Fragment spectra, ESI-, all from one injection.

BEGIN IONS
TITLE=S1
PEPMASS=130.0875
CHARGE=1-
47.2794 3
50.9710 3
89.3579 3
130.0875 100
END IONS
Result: Composition C6H12NO2-; not identified further. A better scan would help confirm this. tR 271 s. Energy setting: 77.

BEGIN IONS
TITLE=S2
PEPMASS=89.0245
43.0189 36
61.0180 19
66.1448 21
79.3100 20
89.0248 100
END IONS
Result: Composition C3H5O3-; not identified further. A better scan would help confirm this. tR 272 s. Energy setting: 77.

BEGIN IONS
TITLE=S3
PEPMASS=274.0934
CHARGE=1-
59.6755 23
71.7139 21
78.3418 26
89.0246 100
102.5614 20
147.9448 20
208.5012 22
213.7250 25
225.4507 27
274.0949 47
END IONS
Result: Composition C11H16NO7-; not identified further. A better scan would help confirm this. Some main peaks are unassigned, so the spectrum may be mixed. tR 272 s. Energy setting: 77.

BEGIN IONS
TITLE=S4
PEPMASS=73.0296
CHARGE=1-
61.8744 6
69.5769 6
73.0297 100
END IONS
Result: Composition C3H5O2-; not identified further. A better scan would help confirm this. tR 273 s. Energy setting: 77.

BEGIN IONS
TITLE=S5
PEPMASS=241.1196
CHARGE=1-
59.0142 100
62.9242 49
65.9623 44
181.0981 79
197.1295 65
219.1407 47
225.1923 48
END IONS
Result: Ion formula probably C11H17N2O4-. The spectrum may be mixed. tR 273 s. Energy setting: 77.
Peak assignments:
- 197.1295 C10H17N2O2- (loss of CO2)
- 181.0981 C9H13N2O2- (loss of C2H4O2)
- 59.0142 C2H3O2-

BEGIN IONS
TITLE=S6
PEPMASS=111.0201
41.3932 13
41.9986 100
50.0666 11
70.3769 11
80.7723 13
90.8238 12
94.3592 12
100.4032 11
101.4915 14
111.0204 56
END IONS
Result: Composition C4H3N2O2-; not identified further. A better scan would help confirm this. tR 273 s. Energy setting: 77.
Peak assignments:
- 111.0204 precursor
- 41.9986 CNO- (loss of C3H3NO)

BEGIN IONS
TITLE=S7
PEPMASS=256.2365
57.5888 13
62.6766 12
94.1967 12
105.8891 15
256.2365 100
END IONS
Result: Ion formula probably C16H31O2-. The selected precursor is its M+1 isotope peak. tR 273 s. Energy setting: 77.

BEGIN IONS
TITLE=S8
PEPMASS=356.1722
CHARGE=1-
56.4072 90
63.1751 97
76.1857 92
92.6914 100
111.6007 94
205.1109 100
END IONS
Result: Ion formula probably C17H26NO7-. A better scan would help confirm this. Some main peaks are unassigned, so the spectrum may be mixed. tR 273 s. Energy setting: 77.

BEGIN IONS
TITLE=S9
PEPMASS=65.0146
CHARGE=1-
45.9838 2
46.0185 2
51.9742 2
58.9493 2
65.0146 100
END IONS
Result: Likely formula C3H2N2 ([M-H]-, ion C3HN2-). tR 274 s. Energy setting: 77.

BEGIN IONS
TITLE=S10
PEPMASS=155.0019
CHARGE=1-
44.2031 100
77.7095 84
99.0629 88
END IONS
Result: Ion formula probably C3H7O5S-. A better scan would help confirm this. Some main peaks are unassigned, so the spectrum may be mixed. tR 274 s. Energy setting: 77.

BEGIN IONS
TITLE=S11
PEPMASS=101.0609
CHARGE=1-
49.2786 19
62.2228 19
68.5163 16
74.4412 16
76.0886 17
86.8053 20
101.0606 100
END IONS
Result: Composition C5H9O2-; not identified further. A better scan would help confirm this. Some main peaks are unassigned, so the spectrum may be mixed. tR 274 s. Energy setting: 77.

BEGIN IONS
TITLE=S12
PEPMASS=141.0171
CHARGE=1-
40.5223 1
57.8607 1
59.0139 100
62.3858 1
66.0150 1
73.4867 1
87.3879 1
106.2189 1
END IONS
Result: Ion formula probably C4H6NaO4-. Another ion of the same compound would help confirm this. tR 275 s. Energy setting: 77.
Peak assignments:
- 59.0139 C2H3O2- (loss of C2H3NaO2)

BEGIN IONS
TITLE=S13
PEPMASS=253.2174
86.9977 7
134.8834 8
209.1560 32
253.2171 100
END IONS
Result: Composition C16H29O2-; not identified further. A better scan would help confirm this. tR 275 s. Energy setting: 77.

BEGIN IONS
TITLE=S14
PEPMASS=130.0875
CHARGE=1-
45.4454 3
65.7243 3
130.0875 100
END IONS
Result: Composition C6H12NO2-; not identified further. A better scan would help confirm this. tR 275 s. Energy setting: 77.

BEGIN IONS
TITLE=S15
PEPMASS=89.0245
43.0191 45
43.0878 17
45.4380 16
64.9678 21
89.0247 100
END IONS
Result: Composition C3H5O3-; not identified further. A better scan would help confirm this. tR 275 s. Energy setting: 77.

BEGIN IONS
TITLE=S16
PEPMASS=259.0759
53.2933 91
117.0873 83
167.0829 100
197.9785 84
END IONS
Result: Composition C10H15N2O4S-; not identified further. A better scan would help confirm this. tR 276 s. Energy setting: 77.

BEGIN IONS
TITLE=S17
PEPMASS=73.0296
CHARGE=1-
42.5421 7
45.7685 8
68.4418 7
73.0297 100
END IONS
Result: Ion formula probably C3H5O2-. A better scan would help confirm this. tR 276 s. Energy setting: 77.

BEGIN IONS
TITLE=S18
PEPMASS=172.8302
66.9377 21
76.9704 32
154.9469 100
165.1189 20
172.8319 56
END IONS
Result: Reads as inorganic or metal-containing ion. The spectrum may be mixed. tR 277 s. Energy setting: 77.

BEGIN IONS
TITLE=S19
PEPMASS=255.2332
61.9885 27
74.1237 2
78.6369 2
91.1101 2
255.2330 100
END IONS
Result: Composition C16H31O2-; not identified further. A better scan would help confirm this. tR 277 s. Energy setting: 77.

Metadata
Sample origin: Escherichia coli
Acquired on: Thermo Orbitrap Exploris 240
Material: bacterial cell pellet
Strain: clinical isolate
Dose: 4x MIC
Time: 0 h
Study: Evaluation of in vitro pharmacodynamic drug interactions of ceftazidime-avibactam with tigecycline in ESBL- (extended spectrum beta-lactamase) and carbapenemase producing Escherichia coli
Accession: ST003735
